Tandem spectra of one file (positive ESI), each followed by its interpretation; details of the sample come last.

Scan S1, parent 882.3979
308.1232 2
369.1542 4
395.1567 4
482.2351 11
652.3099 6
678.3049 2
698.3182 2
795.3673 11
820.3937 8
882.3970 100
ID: Likely formula C39H57N9O13 ([M+Na]+, ion C39H57N9NaO13+). Class: Polypeptides. Another ion of the same compound would help confirm this. It comes off at 2.5 min.

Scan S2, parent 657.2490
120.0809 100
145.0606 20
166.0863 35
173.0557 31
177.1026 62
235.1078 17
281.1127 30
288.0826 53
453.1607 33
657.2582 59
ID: Low-mass fragments fit 173.0557 C6H9N2O4+, 145.0606 C5H9N2O3+, 120.0809 C8H10N+. It comes off at 2.5 min.

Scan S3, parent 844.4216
127.0867 15
155.0815 44
171.0765 28 C7H11N2O3+
172.1083 19 C7H14N3O2+
203.1026 100 C8H15N2O4+
260.1239 17 C10H18N3O5+
357.1772 20
373.1722 81
472.2563 10
640.3293 21
ID: Ion formula probably C39H58N9O12+. It comes off at 2.5 min.

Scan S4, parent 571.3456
86.0602 46 C4H8NO+
86.0965 26 C5H12N+
143.0816 16 C6H11N2O2+
157.0973 3
171.0765 34 C7H11N2O3+
189.0872 3
189.1234 7 C8H17N2O3+
302.1707 100 C13H24N3O5+
415.2552 3
571.3464 4 C26H47N6O8+ precursor
ID: Likely formula C26H46N6O8 ([M+H]+, ion C26H47N6O8+). It comes off at 2.6 min.

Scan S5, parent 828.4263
127.0867 17
155.0816 82
172.1081 25 C7H14N3O2+
203.1026 100 C8H15N2O4+
242.1131 12 C10H16N3O4+
260.1238 27 C10H18N3O5+
357.1771 99
444.2604 11
472.2563 11
624.3351 17 C28H46N7O9+
ID: Likely formula C39H57N9O11 ([M+H]+, ion C39H58N9O11+). Class: Polypeptides. It comes off at 2.7 min.

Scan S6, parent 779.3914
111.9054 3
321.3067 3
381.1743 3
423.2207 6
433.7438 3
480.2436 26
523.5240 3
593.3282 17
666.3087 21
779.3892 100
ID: Ion formula probably C33H56N8NaO12+. Another ion of the same compound would help confirm this. It comes off at 2.7 min.

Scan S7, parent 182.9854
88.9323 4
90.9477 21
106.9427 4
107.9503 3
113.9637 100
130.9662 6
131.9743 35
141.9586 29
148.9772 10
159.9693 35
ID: Likely inorganic or metal-containing ion. It comes off at 2.7 min.

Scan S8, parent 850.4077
425.9664 2
429.1500 2
466.2415 13
666.3317 4
716.5731 2
763.3736 11 C36H52N8NaO9+
788.4023 4
850.4066 100 C39H57N9NaO11+ precursor
ID: Likely formula C39H57N9O11 ([M+Na]+, ion C39H57N9NaO11+). Class: Polypeptides. Another ion of the same compound would help confirm this. It comes off at 2.7 min.

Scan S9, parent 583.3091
86.0602 64 C4H8NO+
86.0965 20 C5H12N+
143.0816 22 C6H11N2O2+
171.0765 38 C7H11N2O3+
189.0872 4
189.1233 8 C8H17N2O3+
302.1707 100 C13H24N3O5+
395.1928 3
424.2192 3
452.2135 5 C20H30N5O7+
ID: Ion formula probably C26H43N6O9+. It comes off at 2.7 min.

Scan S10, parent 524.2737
179.1182 5 C10H15N2O+
207.1128 18 C11H15N2O2+
215.1384 5 C10H19N2O3+
236.1394 58 C12H18N3O2+
264.1341 100 C13H18N3O3+
292.1289 54 C14H18N3O4+
361.1870 24
389.1825 36 C19H25N4O5+
488.2492 5 C24H34N5O6+
506.2603 9 C24H36N5O7+
ID: Ion formula probably C24H38N5O8+. Another ion of the same compound would help confirm this. It comes off at 2.7 min.

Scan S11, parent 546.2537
148.9601 2
195.0748 4 C7H12N2NaO3+
294.1424 4
304.1268 2 C13H19N3NaO4+
332.1211 8
350.1322 8
429.1740 23 C19H26N4NaO6+
447.1844 44 C19H28N4NaO7+
528.2447 17 C24H35N5NaO7+
546.2531 100 C24H37N5NaO8+ precursor
ID: Likely formula C24H37N5O8 ([M+Na]+, ion C24H37N5NaO8+). It comes off at 2.7 min.

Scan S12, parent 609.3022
195.0748 2 C7H12N2NaO3+
308.1583 1 C13H23N3NaO4+
314.8918 1
353.1590 6
398.1826 1
399.1646 25 C18H24N4NaO5+
405.2103 4
466.2419 17 C23H33N5NaO4+
512.2486 21
609.3011 100 C29H42N6NaO7+ precursor
ID: Likely formula C29H42N6O7 ([M+Na]+, ion C29H42N6NaO7+). It comes off at 2.8 min.

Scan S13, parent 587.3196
86.0965 21 C5H12N+
116.0707 14 C5H10NO2+
120.0808 15 C8H10N+
155.0815 100
172.1081 25 C7H14N3O2+
240.1710 13 C12H22N3O2+
268.1655 52 C13H22N3O3+
383.2293 30 C18H31N4O5+
444.2602 26 C23H34N5O4+
472.2556 31 C24H34N5O5+
ID: Likely formula C29H42N6O7 ([M+H]+, ion C29H43N6O7+). Class: Polypeptides. It comes off at 2.8 min.
Ranked candidates for C29H42N6O7 [M+H]+: CCC(C)C(NC(=O)CNC(=O)C1CCCN1C(=O)C(Cc1ccccc1)NC(=O)CN)C(=O)N1CCCC1C(=O)O (in silico), p=0.09; CC(C)CC(NC(=O)CNC(=O)C1CCCN1C(=O)C(Cc1ccccc1)NC(=O)CN)C(=O)N1CCCC1C(=O)O (in silico), p=0.04; none of these, p=0.87

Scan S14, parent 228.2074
116.9527 4
156.1384 95 C9H18NO+
163.9414 6
163.9656 9
183.1492 100 C10H19N2O+
ID: Ion formula probably C12H26N3O+. It comes off at 2.9 min.

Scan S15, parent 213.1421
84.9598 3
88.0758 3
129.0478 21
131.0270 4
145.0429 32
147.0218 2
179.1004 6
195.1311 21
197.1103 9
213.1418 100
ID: Precursor loses H2O to 195.1311. It comes off at 3.1 min.

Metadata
Source: Bacillus
MS platform: Q Exactive
Preparation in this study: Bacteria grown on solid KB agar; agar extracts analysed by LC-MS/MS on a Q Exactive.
Sample metadata: time: 48 h
Study: Pseud Bac interaction
MassIVE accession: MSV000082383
